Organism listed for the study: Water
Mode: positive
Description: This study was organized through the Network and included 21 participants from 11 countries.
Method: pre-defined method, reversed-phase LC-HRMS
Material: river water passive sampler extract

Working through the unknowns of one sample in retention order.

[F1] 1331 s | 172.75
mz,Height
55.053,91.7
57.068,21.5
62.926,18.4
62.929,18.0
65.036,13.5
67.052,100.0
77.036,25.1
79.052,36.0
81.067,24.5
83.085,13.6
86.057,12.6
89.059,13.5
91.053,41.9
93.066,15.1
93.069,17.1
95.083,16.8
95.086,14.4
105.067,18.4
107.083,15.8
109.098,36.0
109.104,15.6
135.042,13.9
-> Unknown.

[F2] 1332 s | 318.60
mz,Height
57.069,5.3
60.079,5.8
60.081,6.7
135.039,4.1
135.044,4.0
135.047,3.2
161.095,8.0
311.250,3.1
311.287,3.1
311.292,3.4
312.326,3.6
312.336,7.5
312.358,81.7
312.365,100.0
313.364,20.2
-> By mass alone: 60.081 C3H10N+, 57.069 C4H9+.

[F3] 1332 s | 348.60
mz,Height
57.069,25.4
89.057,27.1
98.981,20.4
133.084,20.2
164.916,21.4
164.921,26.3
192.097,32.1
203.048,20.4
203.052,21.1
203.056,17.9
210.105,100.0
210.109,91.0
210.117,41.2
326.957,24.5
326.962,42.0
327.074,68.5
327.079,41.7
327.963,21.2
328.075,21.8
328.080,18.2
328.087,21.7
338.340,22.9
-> By mass alone: 57.069 C4H9+.

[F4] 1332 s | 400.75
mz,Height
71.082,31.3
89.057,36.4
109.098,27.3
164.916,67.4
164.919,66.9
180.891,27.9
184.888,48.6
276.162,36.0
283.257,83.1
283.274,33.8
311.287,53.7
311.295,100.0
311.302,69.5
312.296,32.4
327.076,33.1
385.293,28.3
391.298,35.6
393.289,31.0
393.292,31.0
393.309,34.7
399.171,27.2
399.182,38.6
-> No annotation.

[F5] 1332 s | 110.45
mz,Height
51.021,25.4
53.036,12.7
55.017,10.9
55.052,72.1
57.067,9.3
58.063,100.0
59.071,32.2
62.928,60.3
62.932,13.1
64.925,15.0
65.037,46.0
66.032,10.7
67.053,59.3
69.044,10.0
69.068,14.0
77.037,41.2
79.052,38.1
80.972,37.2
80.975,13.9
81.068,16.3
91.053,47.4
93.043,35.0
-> No confident match or formula.

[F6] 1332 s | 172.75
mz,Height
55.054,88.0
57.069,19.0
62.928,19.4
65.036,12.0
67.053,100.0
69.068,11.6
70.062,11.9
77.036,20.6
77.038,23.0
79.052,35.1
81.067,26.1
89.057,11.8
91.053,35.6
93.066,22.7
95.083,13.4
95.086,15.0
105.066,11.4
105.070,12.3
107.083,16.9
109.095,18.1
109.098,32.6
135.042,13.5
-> No annotation.

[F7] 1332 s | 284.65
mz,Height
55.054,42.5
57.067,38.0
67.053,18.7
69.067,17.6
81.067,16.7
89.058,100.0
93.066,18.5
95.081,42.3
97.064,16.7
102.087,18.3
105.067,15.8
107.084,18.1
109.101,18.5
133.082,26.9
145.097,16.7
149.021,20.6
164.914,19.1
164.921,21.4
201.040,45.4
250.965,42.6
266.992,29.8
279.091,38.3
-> Unknown.

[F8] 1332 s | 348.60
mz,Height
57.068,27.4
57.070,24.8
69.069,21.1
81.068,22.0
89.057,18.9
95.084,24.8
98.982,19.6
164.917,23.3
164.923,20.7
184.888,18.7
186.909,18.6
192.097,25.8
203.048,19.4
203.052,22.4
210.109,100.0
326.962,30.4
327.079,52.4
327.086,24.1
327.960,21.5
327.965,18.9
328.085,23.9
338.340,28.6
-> By mass alone: 69.069 C5H9+.

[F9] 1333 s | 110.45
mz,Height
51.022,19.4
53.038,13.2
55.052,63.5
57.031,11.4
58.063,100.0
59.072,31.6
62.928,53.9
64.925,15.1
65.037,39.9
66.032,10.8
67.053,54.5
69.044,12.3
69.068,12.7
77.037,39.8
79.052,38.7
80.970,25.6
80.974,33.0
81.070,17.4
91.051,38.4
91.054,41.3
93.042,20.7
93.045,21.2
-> Unassigned.

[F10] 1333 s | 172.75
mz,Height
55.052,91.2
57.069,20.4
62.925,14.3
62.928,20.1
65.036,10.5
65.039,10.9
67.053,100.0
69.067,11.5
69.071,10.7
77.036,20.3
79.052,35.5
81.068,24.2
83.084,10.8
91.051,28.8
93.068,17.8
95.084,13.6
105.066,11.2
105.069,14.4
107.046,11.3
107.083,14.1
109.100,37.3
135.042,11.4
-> Unknown.

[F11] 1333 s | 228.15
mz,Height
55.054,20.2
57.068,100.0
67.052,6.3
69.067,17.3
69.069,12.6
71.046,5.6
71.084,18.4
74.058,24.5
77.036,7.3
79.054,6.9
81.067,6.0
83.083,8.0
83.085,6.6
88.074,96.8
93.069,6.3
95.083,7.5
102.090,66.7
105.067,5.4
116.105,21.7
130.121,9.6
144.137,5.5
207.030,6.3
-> By mass alone: 83.085 C6H11+, 69.069 C5H9+.

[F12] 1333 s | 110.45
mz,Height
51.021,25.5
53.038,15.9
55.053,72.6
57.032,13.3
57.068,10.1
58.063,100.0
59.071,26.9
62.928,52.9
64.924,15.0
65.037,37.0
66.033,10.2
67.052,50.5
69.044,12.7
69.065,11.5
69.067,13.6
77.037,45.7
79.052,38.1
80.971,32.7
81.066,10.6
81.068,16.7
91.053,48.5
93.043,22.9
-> No annotation.

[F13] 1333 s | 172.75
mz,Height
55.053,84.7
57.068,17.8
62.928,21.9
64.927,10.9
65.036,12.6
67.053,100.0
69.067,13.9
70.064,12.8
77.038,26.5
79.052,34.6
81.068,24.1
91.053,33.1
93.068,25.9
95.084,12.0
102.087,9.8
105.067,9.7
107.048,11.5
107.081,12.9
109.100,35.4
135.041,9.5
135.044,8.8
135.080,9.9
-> No confident match or formula.

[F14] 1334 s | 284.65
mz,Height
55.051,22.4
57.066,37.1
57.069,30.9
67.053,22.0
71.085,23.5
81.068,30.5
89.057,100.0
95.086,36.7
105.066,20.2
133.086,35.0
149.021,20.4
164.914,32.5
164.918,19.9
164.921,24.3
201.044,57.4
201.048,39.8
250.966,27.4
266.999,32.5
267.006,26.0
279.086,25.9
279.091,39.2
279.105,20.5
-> By mass alone: 57.069 C4H9+.

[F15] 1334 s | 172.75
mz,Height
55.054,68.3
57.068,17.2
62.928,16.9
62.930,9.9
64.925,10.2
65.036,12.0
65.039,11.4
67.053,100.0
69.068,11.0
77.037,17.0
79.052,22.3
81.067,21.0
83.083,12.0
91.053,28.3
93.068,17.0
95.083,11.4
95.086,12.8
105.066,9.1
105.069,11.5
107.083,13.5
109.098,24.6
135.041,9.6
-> Unknown.

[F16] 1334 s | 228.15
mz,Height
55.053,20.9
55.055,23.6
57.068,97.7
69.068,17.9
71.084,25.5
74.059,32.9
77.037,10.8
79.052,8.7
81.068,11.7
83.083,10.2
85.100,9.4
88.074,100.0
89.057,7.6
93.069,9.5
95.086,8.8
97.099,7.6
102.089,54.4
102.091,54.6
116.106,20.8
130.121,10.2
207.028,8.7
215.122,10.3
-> By mass alone: 95.086 C7H11+, 55.055 C4H7+.

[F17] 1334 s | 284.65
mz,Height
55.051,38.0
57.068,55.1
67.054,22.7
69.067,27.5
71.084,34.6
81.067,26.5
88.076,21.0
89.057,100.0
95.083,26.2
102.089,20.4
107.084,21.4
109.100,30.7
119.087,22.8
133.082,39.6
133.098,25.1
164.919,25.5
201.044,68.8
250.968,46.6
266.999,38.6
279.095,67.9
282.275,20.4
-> By mass alone: 67.054 C5H7+.

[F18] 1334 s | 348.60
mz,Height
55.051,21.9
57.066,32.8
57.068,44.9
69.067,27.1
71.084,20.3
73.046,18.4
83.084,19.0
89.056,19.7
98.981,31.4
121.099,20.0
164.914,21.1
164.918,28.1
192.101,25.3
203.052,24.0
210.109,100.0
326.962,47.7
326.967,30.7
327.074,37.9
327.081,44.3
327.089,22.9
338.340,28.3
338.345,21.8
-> Unassigned.

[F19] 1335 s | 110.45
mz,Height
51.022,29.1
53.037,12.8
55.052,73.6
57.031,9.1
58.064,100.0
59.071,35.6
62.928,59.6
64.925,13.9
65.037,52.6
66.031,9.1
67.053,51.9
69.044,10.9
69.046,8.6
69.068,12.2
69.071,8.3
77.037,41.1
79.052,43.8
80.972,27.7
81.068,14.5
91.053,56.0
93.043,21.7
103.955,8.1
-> Unassigned.

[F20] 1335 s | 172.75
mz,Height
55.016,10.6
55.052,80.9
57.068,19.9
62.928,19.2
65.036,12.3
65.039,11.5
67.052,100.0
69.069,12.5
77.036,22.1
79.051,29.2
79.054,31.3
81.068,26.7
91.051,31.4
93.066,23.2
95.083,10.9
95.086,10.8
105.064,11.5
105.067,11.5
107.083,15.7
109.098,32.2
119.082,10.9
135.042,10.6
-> No confident match or formula.

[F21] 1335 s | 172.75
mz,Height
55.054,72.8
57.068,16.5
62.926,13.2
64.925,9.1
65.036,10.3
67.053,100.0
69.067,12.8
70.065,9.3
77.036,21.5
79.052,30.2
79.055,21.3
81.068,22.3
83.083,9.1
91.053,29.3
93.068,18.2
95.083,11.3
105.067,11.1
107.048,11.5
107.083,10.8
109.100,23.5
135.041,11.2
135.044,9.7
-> Unassigned.

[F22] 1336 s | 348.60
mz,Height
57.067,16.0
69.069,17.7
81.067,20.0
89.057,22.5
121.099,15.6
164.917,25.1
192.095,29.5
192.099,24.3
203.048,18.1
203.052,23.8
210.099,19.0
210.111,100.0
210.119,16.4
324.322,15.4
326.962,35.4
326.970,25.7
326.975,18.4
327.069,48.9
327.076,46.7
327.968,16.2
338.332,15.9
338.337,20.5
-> By mass alone: 69.069 C5H9+.
